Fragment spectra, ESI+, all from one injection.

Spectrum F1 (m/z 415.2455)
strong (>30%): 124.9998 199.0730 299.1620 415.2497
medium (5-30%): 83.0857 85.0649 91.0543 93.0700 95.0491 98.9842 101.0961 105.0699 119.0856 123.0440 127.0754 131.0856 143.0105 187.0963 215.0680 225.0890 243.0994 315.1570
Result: [M+H]+ of C18H39O8P; probably bis(2-butoxyethyl) 2-(3-hydroxybutoxy)ethyl phosphate, CCCCOCCOP(=O)(OCCOCCCC)OCCOCCC(C)O or a near isomer. Retention 9.6 min.
Assigned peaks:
m/z 415.2497 precursor
m/z 315.1570 C12H28O7P+
m/z 299.1620 C12H28O6P+
m/z 243.0994 C8H20O6P+
m/z 225.0890 C8H18O5P+
m/z 215.0680 C6H16O6P+
m/z 199.0730 C6H16O5P+
m/z 187.0963 C9H15O4+
m/z 143.0105 C2H8O5P+
m/z 131.0856 C10H11+
m/z 127.0754 C7H11O2+
m/z 124.9998 C2H6O4P+
m/z 123.0440 C7H7O2+
m/z 119.0856 C9H11+
m/z 105.0699 C8H9+
m/z 101.0961 C6H13O+
m/z 98.9842 H4O4P+
m/z 95.0491 C6H7O+
m/z 93.0700 C7H9+
m/z 91.0543 C7H7+
m/z 85.0649 C5H9O+
m/z 83.0857 C6H11+

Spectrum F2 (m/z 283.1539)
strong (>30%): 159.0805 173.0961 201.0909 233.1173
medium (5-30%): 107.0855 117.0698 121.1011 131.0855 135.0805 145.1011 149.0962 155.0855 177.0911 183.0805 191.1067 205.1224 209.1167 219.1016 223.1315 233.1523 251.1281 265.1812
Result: Ion C15H23O5+, likely [M+H]+ of C15H22O5; structure open. Retention 9.0 min.
Assigned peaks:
m/z 251.1281 C14H19O4+ loss of CH4O
m/z 233.1173 C14H17O3+ loss of CH6O2
m/z 219.1016 C13H15O3+ loss of C2H8O2
m/z 209.1167 C12H17O3+ loss of C3H6O2
m/z 205.1224 C13H17O2+ loss of C2H6O3
m/z 201.0909 C13H13O2+ loss of C2H10O3
m/z 191.1067 C12H15O2+ loss of C3H8O3
m/z 183.0805 C13H11O+
m/z 177.0911 C11H13O2+
m/z 173.0961 C12H13O+
m/z 155.0855 C12H11+
m/z 149.0962 C10H13O+
m/z 145.1011 C11H13+
m/z 135.0805 C9H11O+
m/z 131.0855 C10H11+
m/z 121.1011 C9H13+
m/z 117.0698 C9H9+
m/z 107.0855 C8H11+

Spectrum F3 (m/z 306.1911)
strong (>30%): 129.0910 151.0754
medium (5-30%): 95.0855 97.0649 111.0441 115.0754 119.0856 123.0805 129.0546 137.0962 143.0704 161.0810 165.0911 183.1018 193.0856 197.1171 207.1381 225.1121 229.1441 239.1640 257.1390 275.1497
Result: [M+NH4]+ of C14H24O6; a weak lead is 6-O-(6-methoxy-6-oxohexyl) 1-O-methyl hexanedioate, COC(=O)CCCCCOC(=O)CCCCC(=O)OC or something close to it. Retention 9.1 min.
Assigned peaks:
m/z 275.1497 C13H23O6+ loss of CH5N
m/z 257.1390 C13H21O5+ loss of CH7NO
m/z 229.1441 C12H21O4+ loss of C2H7NO2
m/z 225.1121 C12H17O4+ loss of C2H11NO2
m/z 207.1381 C13H19O2+ loss of CH9NO4
m/z 197.1171 C11H17O3+
m/z 193.0856 C11H13O3+
m/z 165.0911 C10H13O2+
m/z 161.0810 C7H13O4+
m/z 151.0754 C9H11O2+
m/z 143.0704 C7H11O3+
m/z 137.0962 C9H13O+
m/z 129.0910 C7H13O2+
m/z 129.0546 C6H9O3+
m/z 123.0805 C8H11O+
m/z 119.0856 C9H11+
m/z 115.0754 C6H11O2+
m/z 111.0441 C6H7O2+
m/z 97.0649 C6H9O+
m/z 95.0855 C7H11+
Possible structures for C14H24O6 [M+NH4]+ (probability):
6-O-(6-methoxy-6-oxohexyl) 1-O-methyl hexanedioate, COC(=O)CCCCCOC(=O)CCCCC(=O)OC 0.27
none of these 0.73

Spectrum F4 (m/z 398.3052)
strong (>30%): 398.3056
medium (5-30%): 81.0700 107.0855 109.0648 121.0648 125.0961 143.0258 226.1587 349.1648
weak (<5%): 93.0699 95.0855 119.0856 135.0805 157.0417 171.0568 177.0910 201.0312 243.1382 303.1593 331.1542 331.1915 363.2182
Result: Small ions: 135.0805 C9H11O+, 125.0961 C8H13O+, 121.0648 C8H9O+, 119.0856 C9H11+, 109.0648 C7H9O+, 107.0855 C8H11+, 95.0855 C7H11+, 93.0699 C7H9+, 81.0700 C6H9+. Formula: undetermined. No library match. Retention 9.3 min.

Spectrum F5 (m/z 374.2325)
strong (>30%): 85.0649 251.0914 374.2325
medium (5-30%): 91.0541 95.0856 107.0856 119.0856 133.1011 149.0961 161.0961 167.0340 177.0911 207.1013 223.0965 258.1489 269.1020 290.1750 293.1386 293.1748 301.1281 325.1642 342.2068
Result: Ion C22H32NO4+, likely [M+H]+ of C22H31NO4; structure open. Retention 9.7 min.
Assigned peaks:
m/z 374.2325 precursor
m/z 342.2068 C21H28NO3+ loss of CH4O
m/z 293.1748 C17H25O4+ loss of C5H7N
m/z 290.1750 C17H24NO3+ loss of C5H8O
m/z 258.1489 C16H20NO2+
m/z 223.0965 C12H15O4+
m/z 207.1013 C12H15O3+
m/z 177.0911 C11H13O2+
m/z 167.0340 C8H7O4+
m/z 161.0961 C11H13O+
m/z 149.0961 C10H13O+
m/z 133.1011 C10H13+
m/z 119.0856 C9H11+
m/z 107.0856 C8H11+
m/z 95.0856 C7H11+
m/z 91.0541 C7H7+
m/z 85.0649 C5H9O+

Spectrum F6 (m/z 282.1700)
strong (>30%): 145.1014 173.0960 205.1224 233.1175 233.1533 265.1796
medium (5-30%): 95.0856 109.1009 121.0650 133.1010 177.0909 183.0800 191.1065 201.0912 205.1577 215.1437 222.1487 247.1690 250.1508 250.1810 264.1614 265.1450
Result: Best ion formula, uncertain: C15H24NO4+. This ion alone may not settle the call. Retention 9.8 min.
Assigned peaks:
m/z 233.1175 C14H17O3+ loss of CH7NO
m/z 222.1487 C13H20NO2+ loss of C2H4O2
m/z 205.1224 C13H17O2+ loss of C2H7NO2
m/z 201.0912 C13H13O2+ loss of C2H11NO2
m/z 191.1065 C12H15O2+ loss of C3H9NO2
m/z 183.0800 C13H11O+ loss of C2H13NO3
m/z 177.0909 C11H13O2+
m/z 173.0960 C12H13O+
m/z 145.1014 C11H13+
m/z 133.1010 C10H13+
m/z 121.0650 C8H9O+
m/z 109.1009 C8H13+
m/z 95.0856 C7H11+

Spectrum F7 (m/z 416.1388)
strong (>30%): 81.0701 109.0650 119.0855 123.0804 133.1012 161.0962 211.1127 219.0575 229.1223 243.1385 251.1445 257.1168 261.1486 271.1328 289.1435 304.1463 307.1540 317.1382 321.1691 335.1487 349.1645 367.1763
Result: Reads as calcium adduct ion (CaC17H29N2O5Cl+). Retention 9.0 min.

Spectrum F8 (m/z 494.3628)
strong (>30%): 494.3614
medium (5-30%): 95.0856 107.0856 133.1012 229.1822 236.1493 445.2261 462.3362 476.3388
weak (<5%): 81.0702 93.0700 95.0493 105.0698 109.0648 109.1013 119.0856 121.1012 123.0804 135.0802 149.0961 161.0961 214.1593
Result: Neutral losses: CH4O to 462.3362. Small ions: 149.0961 C10H13O+, 135.0802 C9H11O+, 133.1012 C10H13+, 123.0804 C8H11O+, 121.1012 C9H13+, 119.0856 C9H11+, 109.1013 C8H13+, 109.0648 C7H9O+, 107.0856 C8H11+, 105.0698 C8H9+, 95.0856 C7H11+, 95.0493 C6H7O+, 93.0700 C7H9+, 81.0702 C6H9+. Formula: undetermined. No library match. Retention 9.8 min.

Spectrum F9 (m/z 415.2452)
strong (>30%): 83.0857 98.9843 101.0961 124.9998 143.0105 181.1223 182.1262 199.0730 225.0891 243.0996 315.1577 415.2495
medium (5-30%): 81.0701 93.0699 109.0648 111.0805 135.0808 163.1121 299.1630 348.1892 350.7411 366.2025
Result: [M+H]+ of C18H39O8P; probably bis(2-butoxyethyl) 2-(3-hydroxybutoxy)ethyl phosphate, CCCCOCCOP(=O)(OCCOCCCC)OCCOCCC(C)O or a near isomer. Likely class: Organic phosphoric acids and derivatives. Retention 9.0 min.
Assigned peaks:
m/z 415.2495 precursor
m/z 315.1577 C12H28O7P+
m/z 243.0996 C8H20O6P+
m/z 225.0891 C8H18O5P+
m/z 199.0730 C6H16O5P+
m/z 181.1223 C11H17O2+
m/z 163.1121 C11H15O+
m/z 143.0105 C2H8O5P+
m/z 135.0808 C9H11O+
m/z 124.9998 C2H6O4P+
m/z 111.0805 C7H11O+
m/z 109.0648 C7H9O+
m/z 101.0961 C6H13O+
m/z 98.9843 H4O4P+
m/z 93.0699 C7H9+
m/z 83.0857 C6H11+
m/z 81.0701 C6H9+
Possible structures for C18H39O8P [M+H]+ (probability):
bis(2-butoxyethyl) 2-(3-hydroxybutoxy)ethyl phosphate, CCCCOCCOP(=O)(OCCOCCCC)OCCOCCC(C)O 0.18
bis(2-butoxyethyl) 2-(4-hydroxybutoxy)ethyl phosphate, CCCCOCCOP(=O)(OCCOCCCC)OCCOCCCCO 0.05
none of these 0.77

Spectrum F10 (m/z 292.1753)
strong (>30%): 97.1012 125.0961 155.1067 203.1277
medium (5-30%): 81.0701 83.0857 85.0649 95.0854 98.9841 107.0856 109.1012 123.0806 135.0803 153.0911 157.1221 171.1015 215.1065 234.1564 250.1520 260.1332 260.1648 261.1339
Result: Ion C13H26NO6+, likely [M+NH4]+ of C13H22O6; structure open. Retention 9.4 min.
Assigned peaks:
m/z 261.1339 C12H21O6+ loss of CH5N
m/z 203.1277 C10H19O4+ loss of C3H7NO2
m/z 171.1015 C9H15O3+
m/z 157.1221 C9H17O2+
m/z 155.1067 C9H15O2+
m/z 153.0911 C9H13O2+
m/z 135.0803 C9H11O+
m/z 125.0961 C8H13O+
m/z 123.0806 C8H11O+
m/z 109.1012 C8H13+
m/z 107.0856 C8H11+
m/z 97.1012 C7H13+
m/z 95.0854 C7H11+
m/z 85.0649 C5H9O+
m/z 83.0857 C6H11+
m/z 81.0701 C6H9+

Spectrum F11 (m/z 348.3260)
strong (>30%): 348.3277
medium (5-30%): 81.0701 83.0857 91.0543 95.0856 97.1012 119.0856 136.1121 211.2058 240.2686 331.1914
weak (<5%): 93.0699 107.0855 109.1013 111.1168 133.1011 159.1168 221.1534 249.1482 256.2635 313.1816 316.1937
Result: Best ion formula, uncertain: C23H42NO+. The call may need more than this one scan. Retention 9.6 min.
Assigned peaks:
m/z 348.3277 precursor
m/z 256.2635 C16H34NO+ loss of C7H8
m/z 240.2686 C16H34N+
m/z 211.2058 C14H27O+
m/z 159.1168 C12H15+
m/z 136.1121 C9H14N+
m/z 133.1011 C10H13+
m/z 119.0856 C9H11+
m/z 111.1168 C8H15+
m/z 109.1013 C8H13+
m/z 107.0855 C8H11+
m/z 97.1012 C7H13+
m/z 95.0856 C7H11+
m/z 93.0699 C7H9+
m/z 91.0543 C7H7+
m/z 83.0857 C6H11+
m/z 81.0701 C6H9+

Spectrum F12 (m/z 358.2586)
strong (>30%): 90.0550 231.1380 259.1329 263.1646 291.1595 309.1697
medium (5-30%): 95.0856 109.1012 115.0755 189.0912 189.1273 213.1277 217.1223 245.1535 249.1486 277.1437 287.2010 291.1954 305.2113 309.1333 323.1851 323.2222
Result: Best ion formula, uncertain: C19H36NO5+. Retention 9.4 min.
Assigned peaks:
m/z 323.2222 C19H31O4+ loss of H2O + NH3
m/z 305.2113 C19H29O3+ loss of 2 H2O + NH3
m/z 291.1954 C18H27O3+ loss of CH9NO2
m/z 287.2010 C19H27O2+ loss of H9NO3
m/z 263.1646 C16H23O3+ loss of C3H13NO2
m/z 245.1535 C16H21O2+
m/z 189.1273 C13H17O+
m/z 189.0912 C12H13O2+
m/z 115.0755 C6H11O2+
m/z 109.1012 C8H13+
m/z 95.0856 C7H11+
m/z 90.0550 C3H8NO2+

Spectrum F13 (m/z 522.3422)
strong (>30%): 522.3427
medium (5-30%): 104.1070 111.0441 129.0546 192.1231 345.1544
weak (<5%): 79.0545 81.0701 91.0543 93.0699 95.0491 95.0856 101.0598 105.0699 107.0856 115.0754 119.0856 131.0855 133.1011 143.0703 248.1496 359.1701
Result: Ion C29H48NO7+, likely [M+H]+ of C29H47NO7; structure open. Retention 9.6 min.
Assigned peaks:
m/z 522.3427 precursor
m/z 248.1496 C11H22NO5+
m/z 192.1231 C8H18NO4+
m/z 143.0703 C7H11O3+
m/z 133.1011 C10H13+
m/z 131.0855 C10H11+
m/z 129.0546 C6H9O3+
m/z 119.0856 C9H11+
m/z 115.0754 C6H11O2+
m/z 111.0441 C6H7O2+
m/z 107.0856 C8H11+
m/z 105.0699 C8H9+
m/z 104.1070 C5H14NO+
m/z 101.0598 C5H9O2+
m/z 95.0856 C7H11+
m/z 95.0491 C6H7O+
m/z 93.0699 C7H9+
m/z 91.0543 C7H7+
m/z 81.0701 C6H9+
m/z 79.0545 C6H7+

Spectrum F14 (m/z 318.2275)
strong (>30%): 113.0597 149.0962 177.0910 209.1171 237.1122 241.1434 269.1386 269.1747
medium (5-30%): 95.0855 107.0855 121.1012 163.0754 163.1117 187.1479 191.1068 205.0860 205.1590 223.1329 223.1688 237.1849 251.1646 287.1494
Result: Best ion formula, uncertain: C16H32NO5+. Retention 9.3 min.
Assigned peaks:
m/z 269.1747 C15H25O4+ loss of CH7NO
m/z 251.1646 C15H23O3+ loss of CH9NO2
m/z 241.1434 C13H21O4+ loss of C3H11NO
m/z 237.1849 C15H25O2+ loss of CH7NO3
m/z 223.1688 C14H23O2+ loss of C2H9NO3
m/z 223.1329 C13H19O3+ loss of C3H13NO2
m/z 205.1590 C14H21O+
m/z 187.1479 C14H19+
m/z 163.1117 C11H15O+
m/z 163.0754 C10H11O2+
m/z 149.0962 C10H13O+
m/z 121.1012 C9H13+
m/z 113.0597 C6H9O2+
m/z 107.0855 C8H11+
m/z 95.0855 C7H11+

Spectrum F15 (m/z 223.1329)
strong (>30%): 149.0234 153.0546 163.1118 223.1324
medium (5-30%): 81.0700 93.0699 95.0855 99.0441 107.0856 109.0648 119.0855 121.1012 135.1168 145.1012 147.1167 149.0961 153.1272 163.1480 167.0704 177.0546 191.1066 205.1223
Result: Ion formula C13H19O3+; adduct and structure open. Retention 9.6 min.
Assigned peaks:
m/z 223.1324 precursor
m/z 205.1223 C13H17O2+ loss of H2O
m/z 191.1066 C12H15O2+ loss of CH4O
m/z 167.0704 C9H11O3+ loss of C4H8
m/z 163.1118 C11H15O+ loss of C2H4O2
m/z 153.1272 C10H17O+ loss of C3H2O2
m/z 153.0546 C8H9O3+ loss of C5H10
m/z 149.0961 C10H13O+ loss of C3H6O2
m/z 147.1167 C11H15+ loss of C2H4O3
m/z 145.1012 C11H13+ loss of C2H6O3
m/z 135.1168 C10H15+ loss of C3H4O3
m/z 121.1012 C9H13+
m/z 119.0855 C9H11+
m/z 109.0648 C7H9O+
m/z 107.0856 C8H11+
m/z 99.0441 C5H7O2+
m/z 95.0855 C7H11+
m/z 93.0699 C7H9+
m/z 81.0700 C6H9+

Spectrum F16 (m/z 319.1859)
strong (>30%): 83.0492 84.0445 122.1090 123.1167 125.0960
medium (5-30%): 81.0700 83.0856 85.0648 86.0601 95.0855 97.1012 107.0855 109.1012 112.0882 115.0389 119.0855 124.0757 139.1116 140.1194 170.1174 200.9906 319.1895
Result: Tentative formulas, best first: C14H27N2O6+ (score 0.52, explains 97%). If right, neutral C14H26N2O6, [M+H]+. Under C14H27N2O6+: assigned ions: 170.1174 C9H16NO2+, 139.1116 C9H15O+, 125.0960 C8H13O+, 124.0757 C7H10NO+, 123.1167 C9H15+, 119.0855 C9H11+, 115.0389 C5H7O3+, 109.1012 C8H13+, 107.0855 C8H11+, 97.1012 C7H13+, 95.0855 C7H11+, 86.0601 C4H8NO+, 85.0648 C5H9O+, 84.0445 C4H6NO+, 83.0856 C6H11+, 83.0492 C5H7O+, 81.0700 C6H9+. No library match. Retention 9.8 min.

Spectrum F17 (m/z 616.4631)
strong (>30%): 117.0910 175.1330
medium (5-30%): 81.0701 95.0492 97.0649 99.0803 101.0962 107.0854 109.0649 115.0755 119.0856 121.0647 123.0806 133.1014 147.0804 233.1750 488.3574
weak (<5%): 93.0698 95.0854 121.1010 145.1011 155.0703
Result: [M+NH4]+ of C30H62O11; probably PPG (10), CC(O)COC(C)COC(C)COC(C)COC(C)COC(C)COC(C)COC(C)COC(C)COC(C)CO or a near isomer. Retention 9.3 min.
Assigned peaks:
m/z 233.1750 C12H25O4+
m/z 175.1330 C9H19O3+
m/z 155.0703 C8H11O3+
m/z 147.0804 C10H11O+
m/z 145.1011 C11H13+
m/z 133.1014 C10H13+
m/z 123.0806 C8H11O+
m/z 121.1010 C9H13+
m/z 121.0647 C8H9O+
m/z 119.0856 C9H11+
m/z 117.0910 C6H13O2+
m/z 115.0755 C6H11O2+
m/z 109.0649 C7H9O+
m/z 107.0854 C8H11+
m/z 101.0962 C6H13O+
m/z 99.0803 C6H11O+
m/z 97.0649 C6H9O+
m/z 95.0854 C7H11+
m/z 95.0492 C6H7O+
m/z 93.0698 C7H9+
m/z 81.0701 C6H9+
Possible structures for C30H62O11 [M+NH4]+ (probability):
PPG (10), CC(O)COC(C)COC(C)COC(C)COC(C)COC(C)COC(C)COC(C)COC(C)COC(C)CO 0.37
none of these 0.63

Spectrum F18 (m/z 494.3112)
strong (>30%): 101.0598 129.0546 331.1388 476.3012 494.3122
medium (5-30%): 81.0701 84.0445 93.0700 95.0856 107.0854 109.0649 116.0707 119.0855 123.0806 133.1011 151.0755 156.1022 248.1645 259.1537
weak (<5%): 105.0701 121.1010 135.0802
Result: Ion formula C27H44NO7+; adduct and structure open. Retention 9.0 min.
Assigned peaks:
m/z 494.3122 precursor
m/z 476.3012 C27H42NO6+ loss of H2O
m/z 259.1537 C13H23O5+
m/z 248.1645 C15H22NO2+
m/z 156.1022 C8H14NO2+
m/z 151.0755 C9H11O2+
m/z 135.0802 C9H11O+
m/z 133.1011 C10H13+
m/z 129.0546 C6H9O3+
m/z 123.0806 C8H11O+
m/z 121.1010 C9H13+
m/z 119.0855 C9H11+
m/z 116.0707 C5H10NO2+
m/z 109.0649 C7H9O+
m/z 107.0854 C8H11+
m/z 105.0701 C8H9+
m/z 101.0598 C5H9O2+
m/z 95.0856 C7H11+
m/z 93.0700 C7H9+
m/z 84.0445 C4H6NO+
m/z 81.0701 C6H9+

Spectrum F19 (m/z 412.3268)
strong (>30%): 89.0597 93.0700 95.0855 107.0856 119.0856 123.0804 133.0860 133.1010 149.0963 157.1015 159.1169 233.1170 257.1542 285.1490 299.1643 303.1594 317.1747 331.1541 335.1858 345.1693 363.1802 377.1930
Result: Ion C20H46NO7+, likely [M+NH4]+ of C20H42O7; structure open. A better scan would help confirm this. Retention 9.7 min.
Assigned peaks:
m/z 159.1169 C12H15+
m/z 157.1015 C12H13+
m/z 149.0963 C10H13O+
m/z 133.1010 C10H13+
m/z 133.0860 C6H13O3+
m/z 123.0804 C8H11O+
m/z 119.0856 C9H11+
m/z 107.0856 C8H11+
m/z 95.0855 C7H11+
m/z 93.0700 C7H9+
m/z 89.0597 C4H9O2+
Possible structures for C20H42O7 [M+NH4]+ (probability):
CCCCCCCCOCCOCCOCCOCCOCCOCCO 0.34
CCCCC(CC)COCCOCCOCCOCCOCCOCCO 0.03
none of these 0.63

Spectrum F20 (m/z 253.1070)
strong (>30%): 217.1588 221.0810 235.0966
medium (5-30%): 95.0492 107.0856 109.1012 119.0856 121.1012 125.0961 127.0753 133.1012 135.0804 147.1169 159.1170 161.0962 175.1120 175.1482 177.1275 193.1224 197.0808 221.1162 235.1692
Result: Ion C13H17O5+, likely [M+H]+ of C13H16O5; structure open. Retention 9.1 min.
Assigned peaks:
m/z 235.0966 C13H15O4+ loss of H2O
m/z 221.0810 C12H13O4+ loss of CH4O
m/z 197.0808 C10H13O4+ loss of C3H4O
m/z 175.1120 C12H15O+ loss of CH2O4
m/z 161.0962 C11H13O+ loss of C2H4O4
m/z 147.1169 C11H15+
m/z 135.0804 C9H11O+
m/z 133.1012 C10H13+
m/z 127.0753 C7H11O2+
m/z 125.0961 C8H13O+
m/z 121.1012 C9H13+
m/z 119.0856 C9H11+
m/z 109.1012 C8H13+
m/z 107.0856 C8H11+
m/z 95.0492 C6H7O+

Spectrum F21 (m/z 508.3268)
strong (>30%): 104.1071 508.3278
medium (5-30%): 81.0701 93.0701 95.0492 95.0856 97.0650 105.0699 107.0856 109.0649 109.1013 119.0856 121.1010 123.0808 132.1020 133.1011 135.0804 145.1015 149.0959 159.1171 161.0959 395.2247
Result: Best ion formula, uncertain: C28H46NO7+. A better scan would help confirm this. Retention 9.5 min.
Assigned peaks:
m/z 508.3278 precursor
m/z 161.0959 C11H13O+
m/z 159.1171 C12H15+
m/z 149.0959 C10H13O+
m/z 145.1015 C11H13+
m/z 135.0804 C9H11O+
m/z 133.1011 C10H13+
m/z 132.1020 C6H14NO2+
m/z 123.0808 C8H11O+
m/z 121.1010 C9H13+
m/z 119.0856 C9H11+
m/z 109.1013 C8H13+
m/z 109.0649 C7H9O+
m/z 107.0856 C8H11+
m/z 105.0699 C8H9+
m/z 104.1071 C5H14NO+
m/z 97.0650 C6H9O+
m/z 95.0856 C7H11+
m/z 95.0492 C6H7O+
m/z 93.0701 C7H9+
m/z 81.0701 C6H9+

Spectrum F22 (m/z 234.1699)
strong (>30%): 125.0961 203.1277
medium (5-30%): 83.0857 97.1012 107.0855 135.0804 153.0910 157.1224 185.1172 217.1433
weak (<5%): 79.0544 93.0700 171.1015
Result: Tentatively Dimethyl azelate, COC(=O)CCCCCCCC(=O)OC (C11H20O4, [M+NH4]+). Likely class: Fatty Acyls. Retention 9.4 min.
Assigned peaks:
m/z 217.1433 C11H21O4+ loss of NH3
m/z 203.1277 C10H19O4+ loss of CH5N
m/z 185.1172 C10H17O3+ loss of CH7NO
m/z 157.1224 C9H17O2+ loss of C2H7NO2
m/z 153.0910 C9H13O2+ loss of C2H11NO2
m/z 135.0804 C9H11O+ loss of C2H13NO3
m/z 125.0961 C8H13O+
m/z 107.0855 C8H11+
m/z 97.1012 C7H13+
m/z 83.0857 C6H11+
Possible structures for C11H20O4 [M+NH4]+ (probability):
Dimethyl azelate, COC(=O)CCCCCCCC(=O)OC 0.52
10-Methoxy-10-oxodecanoic acid, COC(=O)CCCCCCCCC(=O)O 0.06
none of these 0.42

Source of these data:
Mass spectrometer: Q Exactive
Run details: material: DOM standard; run type: standard
Project: Moorea2021 Diel PearlJam Recharge
Tags: Coral reefs, DOM
